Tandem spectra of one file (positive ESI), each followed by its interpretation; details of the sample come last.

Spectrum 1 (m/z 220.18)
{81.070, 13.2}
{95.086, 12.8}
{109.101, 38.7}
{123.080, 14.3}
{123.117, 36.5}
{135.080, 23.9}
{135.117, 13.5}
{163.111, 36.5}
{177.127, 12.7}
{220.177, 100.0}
Fragments with one fitting formula: 135.117 C10H15+, 123.117 C9H15+, 109.101 C8H13+, 95.086 C7H11+, 81.070 C6H9+. It comes off at 3.5 min.

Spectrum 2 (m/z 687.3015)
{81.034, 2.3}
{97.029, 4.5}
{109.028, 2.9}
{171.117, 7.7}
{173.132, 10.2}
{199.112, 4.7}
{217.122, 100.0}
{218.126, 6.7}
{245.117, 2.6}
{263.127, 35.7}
Fragments with one fitting formula: 173.132 C13H17+, 171.117 C13H15+. It comes off at 3.6 min.

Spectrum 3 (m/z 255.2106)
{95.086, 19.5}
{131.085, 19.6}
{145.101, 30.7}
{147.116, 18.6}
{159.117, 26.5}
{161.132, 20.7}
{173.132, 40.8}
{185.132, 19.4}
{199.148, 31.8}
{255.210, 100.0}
Fragments with one fitting formula: 173.132 C13H17+, 159.117 C12H15+, 145.101 C11H13+, 131.085 C10H11+, 95.086 C7H11+. It comes off at 3.6 min.

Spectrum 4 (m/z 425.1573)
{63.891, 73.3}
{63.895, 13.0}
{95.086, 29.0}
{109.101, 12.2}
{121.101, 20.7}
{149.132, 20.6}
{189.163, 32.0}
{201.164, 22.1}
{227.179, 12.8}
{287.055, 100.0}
Fragments with one fitting formula: 149.132 C11H17+, 109.101 C8H13+, 95.086 C7H11+. It comes off at 3.7 min.

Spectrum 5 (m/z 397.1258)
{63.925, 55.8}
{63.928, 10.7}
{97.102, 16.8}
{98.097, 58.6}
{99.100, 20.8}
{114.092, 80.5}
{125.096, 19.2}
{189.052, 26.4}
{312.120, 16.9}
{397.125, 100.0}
Fragments with one fitting formula: 125.096 C8H13O+, 114.092 C6H12NO+, 98.097 C6H12N+, 97.102 C7H13+. It comes off at 3.7 min.

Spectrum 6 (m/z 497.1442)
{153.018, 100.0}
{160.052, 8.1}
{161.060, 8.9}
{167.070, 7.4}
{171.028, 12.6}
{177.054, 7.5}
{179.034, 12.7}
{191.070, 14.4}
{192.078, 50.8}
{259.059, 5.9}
Unassigned. It comes off at 3.8 min.

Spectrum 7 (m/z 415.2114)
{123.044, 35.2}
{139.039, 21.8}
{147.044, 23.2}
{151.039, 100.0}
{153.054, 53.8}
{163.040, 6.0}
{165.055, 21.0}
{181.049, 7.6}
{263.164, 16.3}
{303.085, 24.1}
Fragments with one fitting formula: 139.039 C7H7O3+, 123.044 C7H7O2+. It comes off at 3.8 min.

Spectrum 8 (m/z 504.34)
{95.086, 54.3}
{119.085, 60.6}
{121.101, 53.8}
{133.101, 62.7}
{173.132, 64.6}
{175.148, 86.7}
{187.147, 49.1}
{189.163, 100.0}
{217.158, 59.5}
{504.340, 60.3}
Fragments with one fitting formula: 133.101 C10H13+, 119.085 C9H11+, 95.086 C7H11+. It comes off at 3.8 min.

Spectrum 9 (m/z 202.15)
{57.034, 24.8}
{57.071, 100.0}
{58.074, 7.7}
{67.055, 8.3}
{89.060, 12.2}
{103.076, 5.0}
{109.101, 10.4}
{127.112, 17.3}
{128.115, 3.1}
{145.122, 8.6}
Unknown. It comes off at 3.8 min.

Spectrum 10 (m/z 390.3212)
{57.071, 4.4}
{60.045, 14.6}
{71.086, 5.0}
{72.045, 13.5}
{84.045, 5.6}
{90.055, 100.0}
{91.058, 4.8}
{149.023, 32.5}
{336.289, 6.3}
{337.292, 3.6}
Fragments with one fitting formula: 90.055 C3H8NO2+, 84.045 C4H6NO+, 72.045 C3H6NO+, 60.045 C2H6NO+. It comes off at 3.8 min.

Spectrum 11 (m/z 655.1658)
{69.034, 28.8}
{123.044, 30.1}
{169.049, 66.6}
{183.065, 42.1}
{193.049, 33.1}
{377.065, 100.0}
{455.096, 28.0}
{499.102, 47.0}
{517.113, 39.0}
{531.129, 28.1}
Fragments with one fitting formula: 69.034 C4H5O+. It comes off at 3.9 min.

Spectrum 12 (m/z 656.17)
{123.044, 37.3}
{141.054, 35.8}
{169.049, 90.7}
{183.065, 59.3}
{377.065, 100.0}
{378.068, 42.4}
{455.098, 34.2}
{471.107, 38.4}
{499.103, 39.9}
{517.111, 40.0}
Likely formula C32H30O15 ([M+H]+, ion C32H31O15+). What was isolated is the M+1 isotope of that ion. It comes off at 3.9 min.

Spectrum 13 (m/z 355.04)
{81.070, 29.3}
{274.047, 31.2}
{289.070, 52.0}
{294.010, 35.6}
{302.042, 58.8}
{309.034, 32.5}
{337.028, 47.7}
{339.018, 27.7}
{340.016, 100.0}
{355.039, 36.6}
Fragments with one fitting formula: 81.070 C6H9+. It comes off at 3.9 min.

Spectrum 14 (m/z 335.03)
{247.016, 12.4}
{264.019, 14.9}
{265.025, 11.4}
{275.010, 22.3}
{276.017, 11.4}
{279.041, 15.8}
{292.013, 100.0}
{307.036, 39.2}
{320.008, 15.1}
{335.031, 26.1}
No annotation. It comes off at 3.9 min.

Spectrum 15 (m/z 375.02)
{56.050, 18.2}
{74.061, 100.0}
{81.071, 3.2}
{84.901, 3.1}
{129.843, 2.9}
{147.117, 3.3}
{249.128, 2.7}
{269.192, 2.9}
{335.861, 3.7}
Fragments with one fitting formula: 74.061 C3H8NO+, 56.050 C3H6N+. It comes off at 4.0 min.

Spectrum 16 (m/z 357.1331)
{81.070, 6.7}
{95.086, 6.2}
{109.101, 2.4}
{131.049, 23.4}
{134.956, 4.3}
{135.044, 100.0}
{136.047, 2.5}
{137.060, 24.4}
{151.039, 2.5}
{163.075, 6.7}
Fragments with one fitting formula: 95.086 C7H11+, 81.070 C6H9+. It comes off at 4.0 min.

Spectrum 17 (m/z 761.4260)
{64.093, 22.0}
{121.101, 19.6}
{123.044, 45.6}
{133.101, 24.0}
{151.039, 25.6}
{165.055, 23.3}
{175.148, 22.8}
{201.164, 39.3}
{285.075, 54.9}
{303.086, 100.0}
Fragments with one fitting formula: 133.101 C10H13+, 123.044 C7H7O2+. It comes off at 4.0 min.

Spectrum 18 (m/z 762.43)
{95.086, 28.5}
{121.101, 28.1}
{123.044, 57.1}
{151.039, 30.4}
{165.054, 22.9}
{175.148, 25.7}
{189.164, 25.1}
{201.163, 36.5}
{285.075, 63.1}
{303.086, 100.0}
Fragments with one fitting formula: 123.044 C7H7O2+, 95.086 C7H11+. It comes off at 4.0 min.

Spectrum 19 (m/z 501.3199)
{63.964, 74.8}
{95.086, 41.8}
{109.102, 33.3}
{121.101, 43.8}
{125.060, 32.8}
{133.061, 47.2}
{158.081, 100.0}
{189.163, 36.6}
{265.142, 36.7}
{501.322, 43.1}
Fragments with one fitting formula: 125.060 C7H9O2+, 109.102 C8H13+, 95.086 C7H11+. It comes off at 4.1 min.

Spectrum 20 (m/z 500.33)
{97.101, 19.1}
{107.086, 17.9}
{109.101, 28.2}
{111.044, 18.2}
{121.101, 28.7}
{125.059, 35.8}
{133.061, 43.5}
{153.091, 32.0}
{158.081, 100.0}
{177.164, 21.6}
Fragments with one fitting formula: 158.081 C7H12NO3+, 111.044 C6H7O2+, 109.101 C8H13+, 107.086 C8H11+, 97.101 C7H13+. It comes off at 4.1 min.

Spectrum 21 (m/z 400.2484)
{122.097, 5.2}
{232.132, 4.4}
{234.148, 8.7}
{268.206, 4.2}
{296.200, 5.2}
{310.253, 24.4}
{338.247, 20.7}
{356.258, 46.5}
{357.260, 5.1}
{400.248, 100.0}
Fragments with one fitting formula: 122.097 C8H12N+. It comes off at 4.1 min.

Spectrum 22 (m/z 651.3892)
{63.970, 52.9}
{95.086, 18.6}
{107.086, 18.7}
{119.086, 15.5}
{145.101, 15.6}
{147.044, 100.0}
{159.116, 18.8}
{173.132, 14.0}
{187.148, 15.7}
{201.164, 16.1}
Fragments with one fitting formula: 173.132 C13H17+, 145.101 C11H13+, 119.086 C9H11+, 107.086 C8H11+, 95.086 C7H11+. It comes off at 4.1 min.

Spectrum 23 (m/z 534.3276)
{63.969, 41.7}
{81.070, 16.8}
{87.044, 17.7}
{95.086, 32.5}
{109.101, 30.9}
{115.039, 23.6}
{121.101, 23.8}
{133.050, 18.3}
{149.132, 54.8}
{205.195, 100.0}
Fragments with one fitting formula: 149.132 C11H17+, 115.039 C5H7O3+, 109.101 C8H13+, 95.086 C7H11+, 87.044 C4H7O2+, 81.070 C6H9+. It comes off at 4.1 min.

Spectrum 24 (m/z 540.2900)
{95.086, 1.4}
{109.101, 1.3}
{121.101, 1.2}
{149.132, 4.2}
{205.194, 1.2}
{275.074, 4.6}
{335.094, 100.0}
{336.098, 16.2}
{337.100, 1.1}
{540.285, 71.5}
Unassigned. It comes off at 4.1 min.

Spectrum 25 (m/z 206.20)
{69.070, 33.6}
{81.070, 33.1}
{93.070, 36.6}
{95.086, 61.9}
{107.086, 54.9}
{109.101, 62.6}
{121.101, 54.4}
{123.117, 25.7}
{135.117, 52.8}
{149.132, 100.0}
Not annotated. It comes off at 4.1 min.

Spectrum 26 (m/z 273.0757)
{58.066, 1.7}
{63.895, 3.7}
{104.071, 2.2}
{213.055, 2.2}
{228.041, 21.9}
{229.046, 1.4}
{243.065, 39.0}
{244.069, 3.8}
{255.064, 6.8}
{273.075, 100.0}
Fragments with one fitting formula: 104.071 C4H10NO2+. It comes off at 4.2 min.

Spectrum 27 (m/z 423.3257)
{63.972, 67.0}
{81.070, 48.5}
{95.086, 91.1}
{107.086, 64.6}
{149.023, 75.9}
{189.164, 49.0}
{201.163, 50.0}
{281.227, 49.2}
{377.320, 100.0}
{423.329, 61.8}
Fragments with one fitting formula: 107.086 C8H11+, 95.086 C7H11+, 81.070 C6H9+. It comes off at 4.2 min.

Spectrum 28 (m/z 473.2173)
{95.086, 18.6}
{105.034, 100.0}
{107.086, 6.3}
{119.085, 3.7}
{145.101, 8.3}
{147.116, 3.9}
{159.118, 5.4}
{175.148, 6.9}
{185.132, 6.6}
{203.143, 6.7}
Fragments with one fitting formula: 159.118 C12H15+, 107.086 C8H11+, 95.086 C7H11+. It comes off at 4.3 min.

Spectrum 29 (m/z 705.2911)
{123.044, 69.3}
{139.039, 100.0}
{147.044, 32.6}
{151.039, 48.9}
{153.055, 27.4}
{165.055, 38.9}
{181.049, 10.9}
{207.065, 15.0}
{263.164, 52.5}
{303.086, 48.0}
Fragments with one fitting formula: 153.055 C8H9O3+, 139.039 C7H7O3+, 123.044 C7H7O2+. It comes off at 4.3 min.

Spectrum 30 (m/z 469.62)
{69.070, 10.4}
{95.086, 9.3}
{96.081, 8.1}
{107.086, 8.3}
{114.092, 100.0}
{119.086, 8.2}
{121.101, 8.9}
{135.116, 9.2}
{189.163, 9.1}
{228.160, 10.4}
Fragments with one fitting formula: 135.116 C10H15+, 119.086 C9H11+, 114.092 C6H12NO+, 107.086 C8H11+, 96.081 C6H10N+, 95.086 C7H11+, 69.070 C5H9+. It comes off at 4.3 min.

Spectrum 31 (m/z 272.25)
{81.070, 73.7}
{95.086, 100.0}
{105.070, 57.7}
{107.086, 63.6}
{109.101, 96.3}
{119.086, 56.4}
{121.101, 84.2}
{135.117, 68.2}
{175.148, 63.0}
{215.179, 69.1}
Not annotated. It comes off at 4.3 min.

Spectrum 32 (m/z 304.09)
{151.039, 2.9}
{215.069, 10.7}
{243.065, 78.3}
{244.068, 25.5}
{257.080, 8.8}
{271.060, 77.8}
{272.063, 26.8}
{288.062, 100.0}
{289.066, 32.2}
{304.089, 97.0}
Tentative composition C16H15O6+. What was isolated is the M+1 isotope of that ion. It comes off at 4.4 min.

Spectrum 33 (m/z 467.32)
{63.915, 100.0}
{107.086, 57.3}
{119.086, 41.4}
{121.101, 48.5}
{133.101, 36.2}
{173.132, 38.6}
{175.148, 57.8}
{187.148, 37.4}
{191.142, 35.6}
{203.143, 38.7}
Fragments with one fitting formula: 133.101 C10H13+, 119.086 C9H11+, 107.086 C8H11+. It comes off at 4.4 min.

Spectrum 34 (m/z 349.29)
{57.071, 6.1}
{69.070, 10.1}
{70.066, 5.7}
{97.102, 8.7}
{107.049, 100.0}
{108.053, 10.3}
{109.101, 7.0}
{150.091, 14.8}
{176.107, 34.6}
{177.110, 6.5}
Fragments with one fitting formula: 109.101 C8H13+, 107.049 C7H7O+, 97.102 C7H13+, 70.066 C4H8N+, 69.070 C5H9+, 57.071 C4H9+. It comes off at 4.4 min.

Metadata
Organism: Euphorbiaceae
Mass spectrometer: Q-Exactive Plus
Preparation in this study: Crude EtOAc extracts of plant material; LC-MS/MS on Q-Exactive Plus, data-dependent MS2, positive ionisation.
Material: plant crude extract
Setting: New Caledonia
Method: Q-Exactive Plus, ddMS2, positive mode
Extract: ethyl acetate
Project: New Caledonian Euphorbiaceae part2
